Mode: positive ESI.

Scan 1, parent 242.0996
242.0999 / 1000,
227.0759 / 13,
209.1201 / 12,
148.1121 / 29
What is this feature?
Ion formula probably C15H16NS+. Retention 10.9 min.

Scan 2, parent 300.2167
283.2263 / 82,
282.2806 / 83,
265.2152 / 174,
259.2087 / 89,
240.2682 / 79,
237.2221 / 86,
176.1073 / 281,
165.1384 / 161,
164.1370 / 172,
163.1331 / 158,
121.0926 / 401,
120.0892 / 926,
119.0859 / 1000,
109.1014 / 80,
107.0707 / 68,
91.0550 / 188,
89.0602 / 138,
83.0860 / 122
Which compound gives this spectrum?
Ion formula probably C16H30NO4+. Retention 10.4 min.

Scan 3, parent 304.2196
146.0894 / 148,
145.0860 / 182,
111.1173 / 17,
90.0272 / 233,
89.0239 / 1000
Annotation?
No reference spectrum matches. No confident formula. Low-mass fragments fit 89.0239 C3H5O3+. Retention 10.8 min.

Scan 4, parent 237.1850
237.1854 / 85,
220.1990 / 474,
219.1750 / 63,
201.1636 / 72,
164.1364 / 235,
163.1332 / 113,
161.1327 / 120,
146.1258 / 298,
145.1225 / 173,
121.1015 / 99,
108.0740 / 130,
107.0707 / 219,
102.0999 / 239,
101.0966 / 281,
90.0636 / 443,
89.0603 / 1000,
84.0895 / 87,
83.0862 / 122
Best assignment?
Likely formula C15H24O2 ([M+H]+, ion C15H25O2+). Much of the strong signal is not assigned to this ion. Retention 9.9 min.

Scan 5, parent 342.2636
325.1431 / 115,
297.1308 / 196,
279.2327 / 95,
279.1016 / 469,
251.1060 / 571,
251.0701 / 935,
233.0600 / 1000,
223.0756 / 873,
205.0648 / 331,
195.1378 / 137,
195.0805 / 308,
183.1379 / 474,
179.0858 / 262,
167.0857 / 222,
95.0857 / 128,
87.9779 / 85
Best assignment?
Ion formula probably C19H36NO4+. Another ion of the same compound would help confirm this. Much of the strong signal is not assigned to this ion. Retention 10.3 min.

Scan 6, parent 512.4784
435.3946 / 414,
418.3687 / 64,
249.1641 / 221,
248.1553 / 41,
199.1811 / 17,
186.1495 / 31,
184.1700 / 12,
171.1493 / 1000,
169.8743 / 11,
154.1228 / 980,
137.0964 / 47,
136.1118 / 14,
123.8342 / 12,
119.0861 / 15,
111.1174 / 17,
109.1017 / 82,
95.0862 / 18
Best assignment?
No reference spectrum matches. Formula candidates: C30H62N3O3+ (score 0.81, explains 85%). The first would be C30H61N3O3 as [M+H]+. Under C30H62N3O3+: fragments: 435.3946 C27H51N2O2+, 171.1493 C9H19N2O+, 154.1228 C9H16NO+, 137.0964 C9H13O+, 109.1017 C8H13+. Retention 11.3 min.

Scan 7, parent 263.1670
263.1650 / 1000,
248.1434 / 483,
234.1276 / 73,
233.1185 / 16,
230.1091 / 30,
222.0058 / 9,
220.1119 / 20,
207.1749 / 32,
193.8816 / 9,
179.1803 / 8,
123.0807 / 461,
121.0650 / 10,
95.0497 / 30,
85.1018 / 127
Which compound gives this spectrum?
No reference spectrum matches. No confident formula. Low-mass fragments fit 85.1018 C6H13+. Retention 11.2 min.

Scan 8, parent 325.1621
325.1616 / 1000 <precursor>,
293.1733 / 99,
265.1785 / 142,
265.1413 / 181 <C13H22NaO4+ loss of C2H4O2>,
244.1046 / 34,
243.3078 / 30,
223.0750 / 34,
209.1160 / 26 <C10H18NaO3+>,
208.0901 / 31,
167.1067 / 90 <C10H15O2+>,
130.1367 / 26,
123.1171 / 446 <C9H15+>,
109.1013 / 27 <C8H13+>,
95.0862 / 35 <C7H11+>,
81.0704 / 130 <C6H9+>
Best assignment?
Likely formula C15H26O6 ([M+Na]+, ion C15H26NaO6+). Estimated probability 0.89. Retention 9.5 min.

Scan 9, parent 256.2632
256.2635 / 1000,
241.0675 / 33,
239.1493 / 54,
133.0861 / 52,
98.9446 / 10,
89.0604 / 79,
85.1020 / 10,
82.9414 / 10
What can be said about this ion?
Ion formula probably C16H34NO+. This spectrum alone may not be enough to confirm it. Retention 11.3 min.

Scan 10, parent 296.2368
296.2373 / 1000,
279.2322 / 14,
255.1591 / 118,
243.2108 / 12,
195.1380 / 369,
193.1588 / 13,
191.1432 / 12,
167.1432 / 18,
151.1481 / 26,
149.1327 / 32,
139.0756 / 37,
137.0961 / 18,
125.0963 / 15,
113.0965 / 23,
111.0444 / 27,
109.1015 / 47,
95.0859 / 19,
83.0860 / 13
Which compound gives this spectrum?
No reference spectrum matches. No confident formula. Low-mass fragments fit 151.1481 C11H19+, 149.1327 C11H17+, 109.1015 C8H13+, 95.0859 C7H11+. Retention 10.5 min.

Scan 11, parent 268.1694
268.1702 / 1000 <precursor>,
196.0758 / 89 <C13H10NO+ loss of C5H12>,
76.9508 / 11
What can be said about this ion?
Ion formula probably C18H22NO+. A better scan would help confirm this. Estimated probability 0.84. Retention 11.2 min.
Ranked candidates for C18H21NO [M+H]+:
  MBBA, CCCCc1ccc(N=Cc2ccc(OC)cc2)cc1 20%
  none of these 80%

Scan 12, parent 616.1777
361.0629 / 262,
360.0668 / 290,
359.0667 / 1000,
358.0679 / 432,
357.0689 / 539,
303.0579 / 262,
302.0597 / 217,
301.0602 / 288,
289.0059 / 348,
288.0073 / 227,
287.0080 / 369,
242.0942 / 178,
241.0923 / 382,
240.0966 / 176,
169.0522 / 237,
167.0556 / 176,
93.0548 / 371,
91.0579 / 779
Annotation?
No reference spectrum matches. No confident formula. Low-mass fragments fit 93.0548 C3H9O3+. Retention 12.1 min.

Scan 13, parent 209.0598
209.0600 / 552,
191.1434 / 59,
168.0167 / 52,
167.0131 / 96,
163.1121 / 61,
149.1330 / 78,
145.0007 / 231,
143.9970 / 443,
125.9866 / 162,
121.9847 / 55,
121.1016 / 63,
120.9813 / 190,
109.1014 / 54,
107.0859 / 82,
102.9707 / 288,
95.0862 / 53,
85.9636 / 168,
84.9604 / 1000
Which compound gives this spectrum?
Reads as calcium adduct ion (CaC8H13N2O2+). Estimated probability 0.51. Retention 9.3 min.

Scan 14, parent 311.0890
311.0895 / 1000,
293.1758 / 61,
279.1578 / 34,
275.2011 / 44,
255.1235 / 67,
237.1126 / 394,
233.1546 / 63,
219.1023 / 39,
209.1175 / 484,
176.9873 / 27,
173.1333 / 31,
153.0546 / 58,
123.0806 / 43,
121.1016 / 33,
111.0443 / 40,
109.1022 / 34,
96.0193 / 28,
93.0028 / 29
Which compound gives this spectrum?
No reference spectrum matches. Formula candidates: C13H20KO6+ (score 0.19, explains 59%). Low-mass fragments fit 153.0546 C8H9O3+, 123.0806 C8H11O+, 121.1016 C9H13+, 111.0443 C6H7O2+, 96.0193 C3H2N3O+. Retention 9.3 min.

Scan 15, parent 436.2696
419.2446 / 73 <C24H35O6+ loss of NH3>,
401.2326 / 905 <C24H33O5+ loss of H2O + NH3>,
383.2233 / 48 <C24H31O4+ loss of 2 H2O + NH3>,
373.2377 / 556 <C23H33O4+ loss of CH5NO2>,
355.2269 / 1000 <C23H31O3+ loss of CH7NO3>,
337.2159 / 107 <C23H29O2+ loss of CH9NO4>,
327.2322 / 603 <C22H31O2+>,
309.2211 / 249 <C22H29O+>,
281.2263 / 137 <C21H29+>,
273.1484 / 76 <C17H21O3+>,
219.1385 / 58 <C14H19O2+>,
193.1230 / 36,
175.1488 / 39,
173.1331 / 50 <C13H17+>,
147.1171 / 54 <C11H15+>,
121.1015 / 85 <C9H13+>,
109.1017 / 37,
95.0861 / 42 <C7H11+>
What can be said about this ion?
[M+NH4]+ of C24H34O6; a weak lead is CC(C)C1=CC23CCC4C(C)(C(=O)O)CCCC4(C)C2CC1C(C(=O)O)C3C(=O)O or something close to it. Estimated probability 0.51. Retention 9.5 min.
Ranked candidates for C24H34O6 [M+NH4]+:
  CC(C)C1=CC23CCC4C(C)(C(=O)O)CCCC4(C)C2CC1C(C(=O)O)C3C(=O)O 36%
  CC(C)C1=CC23CCC4C(C)(C(=O)O)CCCC4(C)C2CC1C(OC=O)C3C(=O)O 6%
  CC(C)C12C=C3C(CC4C(C)(C(=O)O)CCCC4(C)C3CC1)C(C(=O)O)C2C(=O)O 4%
  none of these 54%

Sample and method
Source given for the study: environmental samples
Instrument: Q Exactive
Method: acidic mobile phase
Material: seawater dissolved organic matter
Setting: surface seawater, pier
Project: 2D-DOM I
